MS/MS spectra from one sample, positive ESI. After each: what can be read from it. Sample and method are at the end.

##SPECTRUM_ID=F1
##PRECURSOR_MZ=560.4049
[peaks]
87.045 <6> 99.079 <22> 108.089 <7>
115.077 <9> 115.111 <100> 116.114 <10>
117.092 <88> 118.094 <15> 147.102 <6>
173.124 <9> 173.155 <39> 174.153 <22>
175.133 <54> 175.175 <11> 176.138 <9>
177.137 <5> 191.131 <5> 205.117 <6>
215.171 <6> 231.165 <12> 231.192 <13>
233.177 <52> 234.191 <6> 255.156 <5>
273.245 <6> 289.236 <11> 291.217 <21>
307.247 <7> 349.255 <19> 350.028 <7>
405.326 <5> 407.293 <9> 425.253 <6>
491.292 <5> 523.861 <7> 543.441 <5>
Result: Small ions: 115.077 C6H11O2+, 87.045 C4H7O2+. tR 8.7 min.

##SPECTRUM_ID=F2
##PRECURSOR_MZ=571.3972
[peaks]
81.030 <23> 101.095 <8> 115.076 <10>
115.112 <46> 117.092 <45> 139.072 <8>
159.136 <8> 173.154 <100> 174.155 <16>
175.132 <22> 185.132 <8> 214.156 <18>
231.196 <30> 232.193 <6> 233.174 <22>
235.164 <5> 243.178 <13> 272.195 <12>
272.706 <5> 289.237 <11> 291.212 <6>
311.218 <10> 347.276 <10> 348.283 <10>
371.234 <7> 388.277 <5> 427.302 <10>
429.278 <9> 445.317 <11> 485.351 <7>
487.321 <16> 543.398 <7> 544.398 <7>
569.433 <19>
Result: Formula candidates: C30H55N2O8+, score 0.09. tR 8.7 min.

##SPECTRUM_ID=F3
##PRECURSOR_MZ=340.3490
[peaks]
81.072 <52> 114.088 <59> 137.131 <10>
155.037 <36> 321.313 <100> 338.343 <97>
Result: Ion formula probably C22H44NO+. What was isolated is the M+2 isotope of that ion. tR 8.9 min.

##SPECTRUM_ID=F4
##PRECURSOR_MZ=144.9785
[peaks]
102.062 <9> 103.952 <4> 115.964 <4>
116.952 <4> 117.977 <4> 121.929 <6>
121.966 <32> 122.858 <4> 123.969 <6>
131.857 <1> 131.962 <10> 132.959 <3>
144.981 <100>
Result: Likely inorganic or metal-containing ion. This scan alone may not settle the call. tR 9.0 min.

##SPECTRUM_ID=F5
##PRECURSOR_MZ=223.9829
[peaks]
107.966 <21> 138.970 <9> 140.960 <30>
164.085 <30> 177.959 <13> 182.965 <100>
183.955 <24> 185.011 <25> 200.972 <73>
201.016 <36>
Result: Likely inorganic or metal-containing ion. This scan alone may not settle the call. tR 9.0 min.

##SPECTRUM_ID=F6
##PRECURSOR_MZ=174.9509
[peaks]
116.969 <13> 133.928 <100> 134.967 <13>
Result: Likely inorganic or metal-containing ion. This scan alone may not settle the call. tR 9.5 min.

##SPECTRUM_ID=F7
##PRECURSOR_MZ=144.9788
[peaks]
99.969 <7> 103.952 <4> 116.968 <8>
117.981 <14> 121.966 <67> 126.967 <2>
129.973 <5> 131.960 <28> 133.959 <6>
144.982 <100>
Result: Likely inorganic or metal-containing ion. tR 9.6 min.

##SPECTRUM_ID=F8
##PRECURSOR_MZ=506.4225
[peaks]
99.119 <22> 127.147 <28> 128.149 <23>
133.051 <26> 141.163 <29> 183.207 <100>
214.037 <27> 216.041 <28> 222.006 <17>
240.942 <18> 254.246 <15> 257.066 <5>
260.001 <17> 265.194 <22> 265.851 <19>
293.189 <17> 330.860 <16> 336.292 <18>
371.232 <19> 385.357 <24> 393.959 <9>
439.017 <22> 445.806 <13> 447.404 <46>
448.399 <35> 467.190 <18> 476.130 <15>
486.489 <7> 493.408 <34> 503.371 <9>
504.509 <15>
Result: Small ions: 141.163 C10H21+, 127.147 C9H19+. tR 9.6 min.

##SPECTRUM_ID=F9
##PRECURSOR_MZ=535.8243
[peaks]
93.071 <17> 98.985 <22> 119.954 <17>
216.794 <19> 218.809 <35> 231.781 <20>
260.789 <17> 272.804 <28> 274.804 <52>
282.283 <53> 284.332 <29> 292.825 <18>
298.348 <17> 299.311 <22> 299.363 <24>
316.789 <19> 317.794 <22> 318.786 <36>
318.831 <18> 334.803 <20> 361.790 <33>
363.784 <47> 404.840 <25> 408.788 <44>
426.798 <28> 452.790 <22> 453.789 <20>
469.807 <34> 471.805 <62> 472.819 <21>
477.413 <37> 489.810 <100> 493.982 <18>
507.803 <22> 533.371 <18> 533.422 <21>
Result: Neutral losses: CH2O2 + H2O to 471.805. Small ions: 93.071 C7H9+. tR 9.6 min.

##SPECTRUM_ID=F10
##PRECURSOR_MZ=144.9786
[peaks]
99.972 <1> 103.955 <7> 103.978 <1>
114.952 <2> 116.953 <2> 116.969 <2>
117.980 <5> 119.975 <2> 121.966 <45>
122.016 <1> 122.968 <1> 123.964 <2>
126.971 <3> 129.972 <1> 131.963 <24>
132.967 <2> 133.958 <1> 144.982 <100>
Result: Likely inorganic or metal-containing ion. tR 10.0 min.

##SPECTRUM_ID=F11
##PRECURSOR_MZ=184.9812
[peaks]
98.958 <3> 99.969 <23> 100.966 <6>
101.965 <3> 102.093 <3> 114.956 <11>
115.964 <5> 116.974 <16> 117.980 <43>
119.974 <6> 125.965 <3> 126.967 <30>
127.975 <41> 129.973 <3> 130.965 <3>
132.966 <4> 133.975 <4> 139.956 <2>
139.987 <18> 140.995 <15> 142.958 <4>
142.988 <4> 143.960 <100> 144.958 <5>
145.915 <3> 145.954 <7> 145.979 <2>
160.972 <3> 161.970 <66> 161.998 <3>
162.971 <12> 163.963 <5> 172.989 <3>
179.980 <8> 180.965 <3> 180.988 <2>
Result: Likely inorganic or metal-containing ion. tR 10.0 min.

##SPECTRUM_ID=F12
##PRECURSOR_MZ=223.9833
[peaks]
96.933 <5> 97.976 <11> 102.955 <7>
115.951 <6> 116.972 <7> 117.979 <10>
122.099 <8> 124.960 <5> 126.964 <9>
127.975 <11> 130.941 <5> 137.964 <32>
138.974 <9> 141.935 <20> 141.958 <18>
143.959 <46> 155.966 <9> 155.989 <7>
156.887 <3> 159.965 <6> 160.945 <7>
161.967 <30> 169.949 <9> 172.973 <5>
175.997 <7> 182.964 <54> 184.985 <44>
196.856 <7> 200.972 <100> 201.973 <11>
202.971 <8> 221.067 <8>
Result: Likely inorganic or metal-containing ion. This scan alone may not settle the call. tR 10.0 min.

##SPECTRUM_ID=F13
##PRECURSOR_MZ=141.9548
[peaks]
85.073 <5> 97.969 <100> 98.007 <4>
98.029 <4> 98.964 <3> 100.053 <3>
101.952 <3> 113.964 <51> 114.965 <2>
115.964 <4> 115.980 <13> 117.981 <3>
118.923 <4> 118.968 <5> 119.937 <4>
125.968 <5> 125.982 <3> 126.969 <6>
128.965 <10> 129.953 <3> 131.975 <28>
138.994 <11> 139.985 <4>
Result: Likely inorganic or metal-containing ion. tR 10.0 min.

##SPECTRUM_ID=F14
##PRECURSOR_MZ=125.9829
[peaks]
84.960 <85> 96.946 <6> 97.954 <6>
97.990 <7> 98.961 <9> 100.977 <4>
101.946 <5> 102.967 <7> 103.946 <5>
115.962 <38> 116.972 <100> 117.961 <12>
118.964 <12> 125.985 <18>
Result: Likely inorganic or metal-containing ion. tR 10.0 min.

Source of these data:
Species: Homo sapiens
Mass spectrometer: maXis
Preparation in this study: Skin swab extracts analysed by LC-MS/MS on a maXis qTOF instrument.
Material: skin swab extract
Study: skin swabs
